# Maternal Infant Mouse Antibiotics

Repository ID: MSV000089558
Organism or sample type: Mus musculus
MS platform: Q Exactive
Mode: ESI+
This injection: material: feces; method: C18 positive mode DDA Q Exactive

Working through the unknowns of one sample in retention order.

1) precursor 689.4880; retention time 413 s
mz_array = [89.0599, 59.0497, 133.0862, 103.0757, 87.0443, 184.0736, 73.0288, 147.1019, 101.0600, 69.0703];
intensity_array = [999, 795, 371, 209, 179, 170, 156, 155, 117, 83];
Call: Low-mass fragments fit 147.1019 C7H15O3+, 133.0862 C6H13O3+, 103.0757 C5H11O2+, 101.0600 C5H9O2+, 89.0599 C4H9O2+, 87.0443 C4H7O2+, 73.0288 C3H5O2+, 69.0703 C5H9+, 59.0497 C3H7O+. Formula candidates: C36H70N2O8P+, score 0.15. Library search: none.

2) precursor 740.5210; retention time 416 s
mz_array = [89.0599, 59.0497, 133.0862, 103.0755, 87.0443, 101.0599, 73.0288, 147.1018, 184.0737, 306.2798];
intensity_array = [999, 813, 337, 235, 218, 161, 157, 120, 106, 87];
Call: Best ion formula, uncertain: C41H75NO8P+. A better scan would help confirm this.
Peak formulas, by exact mass: 59.0497 C3H7O+ | 73.0288 C3H5O2+ | 87.0443 C4H7O2+ | 101.0599 C5H9O2+ | 103.0755 C5H11O2+ | 147.1018 C7H15O3+ | 184.0737 C5H15NO4P+ | 306.2798 C20H36NO+

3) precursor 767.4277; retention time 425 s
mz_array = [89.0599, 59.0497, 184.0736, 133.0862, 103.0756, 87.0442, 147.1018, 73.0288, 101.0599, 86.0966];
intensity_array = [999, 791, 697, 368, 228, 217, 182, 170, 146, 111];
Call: Low-mass fragments fit 147.1018 C7H15O3+, 133.0862 C6H13O3+, 103.0756 C5H11O2+, 101.0599 C5H9O2+, 89.0599 C4H9O2+, 87.0442 C4H7O2+, 86.0966 C5H12N+, 73.0288 C3H5O2+, 59.0497 C3H7O+. No confident formula. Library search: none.

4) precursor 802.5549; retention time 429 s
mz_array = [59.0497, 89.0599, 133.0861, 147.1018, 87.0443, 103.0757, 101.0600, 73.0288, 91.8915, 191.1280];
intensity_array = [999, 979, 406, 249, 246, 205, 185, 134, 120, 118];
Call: Low-mass fragments fit 147.1018 C7H15O3+, 133.0861 C6H13O3+, 103.0757 C5H11O2+, 101.0600 C5H9O2+, 89.0599 C4H9O2+, 87.0443 C4H7O2+, 73.0288 C3H5O2+, 59.0497 C3H7O+. No confident formula. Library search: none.

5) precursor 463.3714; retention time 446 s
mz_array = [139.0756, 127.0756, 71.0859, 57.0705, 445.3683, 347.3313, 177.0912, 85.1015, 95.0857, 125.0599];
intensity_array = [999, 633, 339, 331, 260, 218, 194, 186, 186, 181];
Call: Low-mass fragments fit 139.0756 C8H11O2+, 127.0756 C7H11O2+, 125.0599 C7H9O2+, 95.0857 C7H11+, 85.1015 C6H13+, 71.0859 C5H11+. No confident formula. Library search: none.
